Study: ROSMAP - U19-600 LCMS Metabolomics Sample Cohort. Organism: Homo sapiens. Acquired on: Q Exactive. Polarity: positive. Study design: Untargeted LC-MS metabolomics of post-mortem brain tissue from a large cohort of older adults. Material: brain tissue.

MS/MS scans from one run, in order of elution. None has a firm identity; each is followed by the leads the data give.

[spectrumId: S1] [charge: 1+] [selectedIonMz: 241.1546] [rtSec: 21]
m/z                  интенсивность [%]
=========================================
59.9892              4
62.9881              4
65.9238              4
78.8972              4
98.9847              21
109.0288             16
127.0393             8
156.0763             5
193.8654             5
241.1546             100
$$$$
Tentative composition C12H21N2O3+. This scan alone may not settle the call.

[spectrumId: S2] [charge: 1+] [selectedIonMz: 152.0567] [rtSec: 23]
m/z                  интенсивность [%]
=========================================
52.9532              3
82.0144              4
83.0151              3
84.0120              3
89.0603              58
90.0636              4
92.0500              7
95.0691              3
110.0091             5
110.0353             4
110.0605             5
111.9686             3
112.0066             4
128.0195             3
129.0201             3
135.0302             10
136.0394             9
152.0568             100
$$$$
The ion is C5H6N5O+. This scan alone may not settle the call.

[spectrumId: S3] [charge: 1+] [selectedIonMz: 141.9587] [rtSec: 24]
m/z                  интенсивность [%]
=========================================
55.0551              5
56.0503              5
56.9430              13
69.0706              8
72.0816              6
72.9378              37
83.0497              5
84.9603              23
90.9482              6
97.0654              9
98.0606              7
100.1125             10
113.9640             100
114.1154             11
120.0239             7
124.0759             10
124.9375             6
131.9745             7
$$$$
Reads as inorganic or metal-containing ion.

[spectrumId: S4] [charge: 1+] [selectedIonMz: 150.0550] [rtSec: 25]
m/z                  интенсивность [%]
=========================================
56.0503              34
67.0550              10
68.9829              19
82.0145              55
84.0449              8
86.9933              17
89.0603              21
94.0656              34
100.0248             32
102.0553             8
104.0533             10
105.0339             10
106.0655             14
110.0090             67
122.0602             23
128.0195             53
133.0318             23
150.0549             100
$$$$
The ion is C8H8NO2+. This scan alone may not settle the call. Much of the strong signal is not assigned to this ion.

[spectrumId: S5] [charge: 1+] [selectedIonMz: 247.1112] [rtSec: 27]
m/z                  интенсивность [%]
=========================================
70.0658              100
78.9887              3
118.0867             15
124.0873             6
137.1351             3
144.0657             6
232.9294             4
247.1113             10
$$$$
[M+H]+ of C10H18N2O3S; a weak lead is Prolyl-Methionine, CSCCC(NC(=O)C1CCCN1)C(=O)O or something close to it.
Chance of each structure for C10H18N2O3S [M+H]+: Prolyl-Methionine, CSCCC(NC(=O)C1CCCN1)C(=O)O 0.52; other 0.48
Peak assignments: 70.0658 C4H8N+; 118.0867 C5H12NO2+; 144.0657 C6H10NO3+; 247.1113 precursor

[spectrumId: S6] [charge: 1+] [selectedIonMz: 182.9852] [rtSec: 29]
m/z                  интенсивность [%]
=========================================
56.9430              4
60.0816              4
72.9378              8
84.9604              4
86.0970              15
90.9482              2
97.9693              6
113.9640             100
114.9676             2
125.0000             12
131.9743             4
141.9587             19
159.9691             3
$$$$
Reads as inorganic or metal-containing ion.

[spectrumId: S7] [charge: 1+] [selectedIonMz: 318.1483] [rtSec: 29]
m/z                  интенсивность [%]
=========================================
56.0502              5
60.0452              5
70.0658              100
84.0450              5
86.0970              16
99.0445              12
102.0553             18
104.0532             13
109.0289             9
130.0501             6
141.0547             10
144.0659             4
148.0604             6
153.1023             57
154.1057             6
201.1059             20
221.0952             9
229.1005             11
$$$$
[M+H]+ of C13H23N3O4S; a weak lead is Pro-Met-Ala, CSCCC(NC(=O)C1CCCN1)C(=O)NC(C)C(=O)O or something close to it. Likely class: Carboxylic acids and derivatives.
Chance of each structure for C13H23N3O4S [M+H]+: Pro-Met-Ala, CSCCC(NC(=O)C1CCCN1)C(=O)NC(C)C(=O)O 0.61; other 0.39
Peak assignments: 56.0502 C3H6N+; 60.0452 C2H6NO+; 70.0658 C4H8N+; 84.0450 C4H6NO+; 86.0970 C5H12N+; 99.0445 C5H7O2+; 102.0553 C4H8NO2+; 104.0532 C4H10NS+; 109.0289 C6H5O2+; 130.0501 C5H8NO3+; 141.0547 C7H9O3+; 144.0659 C6H10NO3+; 148.0604 C5H10NO4+; 153.1023 C8H13N2O+; 201.1059 C9H17N2OS+; 221.0952 C8H17N2O3S+; 229.1005 C10H17N2O2S+

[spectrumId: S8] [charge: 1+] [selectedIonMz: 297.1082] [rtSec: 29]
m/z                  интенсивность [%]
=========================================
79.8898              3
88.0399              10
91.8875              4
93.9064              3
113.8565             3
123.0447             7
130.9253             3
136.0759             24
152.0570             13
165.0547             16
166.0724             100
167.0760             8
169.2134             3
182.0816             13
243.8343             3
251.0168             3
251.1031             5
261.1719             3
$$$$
Tentative composition C13H17N2O6+.
Chance of each structure for C13H16N2O6 [M+H]+: NC(CC(=O)NC(Cc1ccc(O)cc1)C(=O)O)C(=O)O 0.21; Aspartyltyrosine, NC(CC(=O)O)C(=O)NC(Cc1ccc(O)cc1)C(=O)O 0.16; other 0.63
Peak assignments: 88.0399 C3H6NO2+; 123.0447 C7H7O2+; 136.0759 C8H10NO+; 165.0547 C9H9O3+; 166.0724 C5H12NO5+; 182.0816 C9H12NO3+; 251.1031 C12H15N2O4+

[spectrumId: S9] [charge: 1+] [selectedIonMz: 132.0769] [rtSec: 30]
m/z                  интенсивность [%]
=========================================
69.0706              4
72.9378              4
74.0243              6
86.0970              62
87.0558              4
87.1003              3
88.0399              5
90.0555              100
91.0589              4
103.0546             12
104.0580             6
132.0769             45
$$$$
Likely Creatine, CN(CC(=O)O)C(=N)N (C4H9N3O2, [M+H]+).
Chance of each structure for C4H9N3O2 [M+H]+: Creatine, CN(CC(=O)O)C(=N)N 0.85; other 0.15
Peak assignments: 74.0243 C2H4NO2+; 88.0399 C3H6NO2+; 90.0555 C3H8NO2+; 132.0769 precursor

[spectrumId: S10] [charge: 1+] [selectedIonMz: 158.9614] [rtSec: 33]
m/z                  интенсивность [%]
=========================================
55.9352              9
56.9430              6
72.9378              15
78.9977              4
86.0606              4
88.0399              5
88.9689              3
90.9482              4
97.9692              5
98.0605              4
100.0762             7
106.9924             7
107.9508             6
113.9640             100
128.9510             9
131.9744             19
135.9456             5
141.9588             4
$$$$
Reads as inorganic or metal-containing ion.

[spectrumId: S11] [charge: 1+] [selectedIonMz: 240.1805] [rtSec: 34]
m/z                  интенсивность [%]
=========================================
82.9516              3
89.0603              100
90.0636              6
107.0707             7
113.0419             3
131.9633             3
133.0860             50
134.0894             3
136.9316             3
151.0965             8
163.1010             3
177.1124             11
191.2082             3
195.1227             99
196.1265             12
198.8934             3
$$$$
Likely 3,6,9,12-Tetraoxatetradecan-1-ol, CCOCCOCCOCCOCCO (C10H22O5, [M+NH4]+). Likely class: Organooxygen compounds.
Chance of each structure for C10H22O5 [M+NH4]+: 3,6,9,12-Tetraoxatetradecan-1-ol, CCOCCOCCOCCOCCO 0.73; other 0.27
Peak assignments: 89.0603 C4H9O2+; 107.0707 C4H11O3+; 151.0965 C6H15O4+; 177.1124 C8H17O4+; 195.1227 C8H19O5+

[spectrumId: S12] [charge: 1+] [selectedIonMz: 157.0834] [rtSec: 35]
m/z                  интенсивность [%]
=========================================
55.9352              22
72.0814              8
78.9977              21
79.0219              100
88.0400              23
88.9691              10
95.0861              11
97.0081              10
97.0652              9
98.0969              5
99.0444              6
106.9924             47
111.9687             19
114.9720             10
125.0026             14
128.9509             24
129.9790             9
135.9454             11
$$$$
Tentative composition C6H14NaO3+. This ion alone may not settle the call. Much of the strong signal is not assigned to this ion.

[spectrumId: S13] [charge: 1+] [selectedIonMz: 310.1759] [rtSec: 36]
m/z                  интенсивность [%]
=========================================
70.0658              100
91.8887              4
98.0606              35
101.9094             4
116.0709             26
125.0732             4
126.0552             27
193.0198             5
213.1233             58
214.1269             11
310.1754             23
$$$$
Likely Pro-Pro-Pro, O=C(O)C1CCCN1C(=O)C1CCCN1C(=O)C1CCCN1 or a close isomer (C15H23N3O4, [M+H]+).
Chance of each structure for C15H23N3O4 [M+H]+: Pro-Pro-Pro, O=C(O)C1CCCN1C(=O)C1CCCN1C(=O)C1CCCN1 0.78; other 0.22
Peak assignments: 70.0658 C4H8N+; 98.0606 C5H8NO+; 116.0709 C5H10NO2+; 126.0552 C6H8NO2+; 213.1233 C10H17N2O3+; 310.1754 precursor

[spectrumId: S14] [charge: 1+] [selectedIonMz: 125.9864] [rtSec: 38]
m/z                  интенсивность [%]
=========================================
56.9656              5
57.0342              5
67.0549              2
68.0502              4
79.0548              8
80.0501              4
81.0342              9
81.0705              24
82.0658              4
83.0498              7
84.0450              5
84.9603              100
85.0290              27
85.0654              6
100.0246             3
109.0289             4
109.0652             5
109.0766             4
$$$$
No formula scored well. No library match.

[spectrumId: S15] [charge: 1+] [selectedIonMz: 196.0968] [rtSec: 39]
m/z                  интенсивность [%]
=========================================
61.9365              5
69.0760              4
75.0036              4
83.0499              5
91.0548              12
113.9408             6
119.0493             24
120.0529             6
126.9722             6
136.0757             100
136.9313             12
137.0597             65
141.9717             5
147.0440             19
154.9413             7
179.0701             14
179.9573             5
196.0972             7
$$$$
[M+H]+ of C10H13NO3; best candidate, uncertain: Tyrosine methyl ester, COC(=O)C(N)Cc1ccc(O)cc1.
Chance of each structure for C10H13NO3 [M+H]+: Tyrosine methyl ester, COC(=O)C(N)Cc1ccc(O)cc1 0.56; methyl 2-amino-3-(2-hydroxyphenyl)propanoate, COC(=O)C(N)Cc1ccccc1O 0.03; other 0.41
Peak assignments: 83.0499 C5H7O+; 91.0548 C7H7+; 119.0493 C8H7O+; 136.0757 C8H10NO+; 137.0597 C8H9O2+; 147.0440 C9H7O2+; 179.0701 C10H11O3+; 196.0972 precursor

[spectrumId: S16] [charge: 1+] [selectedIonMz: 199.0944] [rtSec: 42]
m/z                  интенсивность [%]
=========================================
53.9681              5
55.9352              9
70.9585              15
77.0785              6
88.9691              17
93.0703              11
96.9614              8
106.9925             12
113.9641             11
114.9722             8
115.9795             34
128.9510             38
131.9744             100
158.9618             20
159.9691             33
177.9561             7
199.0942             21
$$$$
Tentative composition C8H16NaO4+. This ion alone may not settle the call. Much of the strong signal is not assigned to this ion.

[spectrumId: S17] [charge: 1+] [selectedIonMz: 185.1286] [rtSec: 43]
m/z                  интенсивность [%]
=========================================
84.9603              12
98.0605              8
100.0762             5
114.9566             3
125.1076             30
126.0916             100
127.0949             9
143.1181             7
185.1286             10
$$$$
[M+H]+ of C9H16N2O2; best candidate, uncertain: N-[3-(2-oxopyrrolidin-1-yl)propyl]acetamide, CC(=O)NCCCN1CCCC1=O.
Chance of each structure for C9H16N2O2 [M+H]+: N-[3-(2-oxopyrrolidin-1-yl)propyl]acetamide, CC(=O)NCCCN1CCCC1=O 0.50; other 0.50
Peak assignments: 98.0605 C5H8NO+; 100.0762 C5H10NO+; 125.1076 C7H13N2+; 126.0916 C7H12NO+; 143.1181 C7H15N2O+; 185.1286 precursor

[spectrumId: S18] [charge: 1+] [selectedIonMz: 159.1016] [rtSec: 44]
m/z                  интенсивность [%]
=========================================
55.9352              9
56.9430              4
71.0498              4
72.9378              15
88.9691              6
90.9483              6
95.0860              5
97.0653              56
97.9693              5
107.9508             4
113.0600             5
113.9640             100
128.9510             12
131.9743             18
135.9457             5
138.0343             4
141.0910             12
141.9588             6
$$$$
C8H15O3+; most likely C8H14O3 as [M+H]+. No structure assigned. Much of the strong signal is not assigned to this ion.

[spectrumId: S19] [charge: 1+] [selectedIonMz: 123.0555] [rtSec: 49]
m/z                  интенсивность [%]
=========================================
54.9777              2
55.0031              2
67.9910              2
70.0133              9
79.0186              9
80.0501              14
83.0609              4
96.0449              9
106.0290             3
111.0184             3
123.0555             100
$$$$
[M+H]+ of C6H6N2O; best candidate, uncertain: Nicotinamide, NC(=O)c1cccnc1.
Chance of each structure for C6H6N2O [M+H]+: Nicotinamide, NC(=O)c1cccnc1 0.64; Isonicotinamide, NC(=O)c1ccncc1 0.05; other 0.31
Peak assignments: 79.0186 C5H3O+; 80.0501 C5H6N+; 96.0449 C5H6NO+; 106.0290 C6H4NO+; 123.0555 precursor

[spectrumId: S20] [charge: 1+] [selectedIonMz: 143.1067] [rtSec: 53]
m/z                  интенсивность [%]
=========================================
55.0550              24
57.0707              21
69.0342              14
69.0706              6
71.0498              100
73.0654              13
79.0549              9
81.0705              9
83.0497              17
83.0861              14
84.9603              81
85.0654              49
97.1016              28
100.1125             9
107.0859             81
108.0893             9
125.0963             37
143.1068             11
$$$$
C8H15O2+; most likely C8H14O2 as [M+H]+. No structure assigned.
Peak assignments: 55.0550 C4H7+; 57.0707 C4H9+; 69.0342 C4H5O+; 69.0706 C5H9+; 71.0498 C4H7O+; 73.0654 C4H9O+; 79.0549 C6H7+; 81.0705 C6H9+; 83.0497 C5H7O+; 83.0861 C6H11+; 85.0654 C5H9O+; 97.1016 C7H13+; 107.0859 C8H11+; 125.0963 C8H13O+; 143.1068 precursor

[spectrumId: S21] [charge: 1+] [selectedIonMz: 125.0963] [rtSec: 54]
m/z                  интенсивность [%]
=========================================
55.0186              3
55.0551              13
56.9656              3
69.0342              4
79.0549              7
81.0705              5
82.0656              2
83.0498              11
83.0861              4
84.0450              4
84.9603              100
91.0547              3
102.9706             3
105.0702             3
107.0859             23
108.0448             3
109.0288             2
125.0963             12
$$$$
C8H13O+; most likely C8H12O as [M+H]+. No structure assigned. Much of the strong signal is not assigned to this ion.

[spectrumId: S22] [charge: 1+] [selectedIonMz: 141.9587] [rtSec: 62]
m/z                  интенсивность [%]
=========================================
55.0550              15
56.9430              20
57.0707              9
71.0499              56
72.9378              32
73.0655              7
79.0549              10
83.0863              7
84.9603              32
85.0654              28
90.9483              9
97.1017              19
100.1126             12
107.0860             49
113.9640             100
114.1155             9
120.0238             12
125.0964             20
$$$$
Likely iron adduct ion: FeC3H4NO2+.

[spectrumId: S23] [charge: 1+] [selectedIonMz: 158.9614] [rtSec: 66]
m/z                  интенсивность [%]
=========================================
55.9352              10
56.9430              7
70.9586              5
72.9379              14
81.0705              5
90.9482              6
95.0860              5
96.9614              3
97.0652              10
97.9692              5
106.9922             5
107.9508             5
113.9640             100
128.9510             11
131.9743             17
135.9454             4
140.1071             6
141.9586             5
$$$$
Reads as inorganic or metal-containing ion.

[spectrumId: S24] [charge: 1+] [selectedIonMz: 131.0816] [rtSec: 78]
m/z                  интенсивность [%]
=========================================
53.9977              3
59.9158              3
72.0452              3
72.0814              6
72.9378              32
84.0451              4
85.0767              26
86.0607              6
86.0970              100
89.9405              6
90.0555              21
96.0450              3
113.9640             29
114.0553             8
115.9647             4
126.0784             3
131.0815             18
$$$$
C5H11N2O2+; most likely C5H10N2O2 as [M+H]+. No structure assigned. Much of the strong signal is not assigned to this ion.

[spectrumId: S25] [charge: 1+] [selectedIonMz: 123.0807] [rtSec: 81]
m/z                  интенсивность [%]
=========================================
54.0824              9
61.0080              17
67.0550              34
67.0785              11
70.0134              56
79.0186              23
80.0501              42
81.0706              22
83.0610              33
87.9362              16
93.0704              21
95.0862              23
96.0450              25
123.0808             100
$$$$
The ion is C8H11O+. This scan alone may not settle the call.
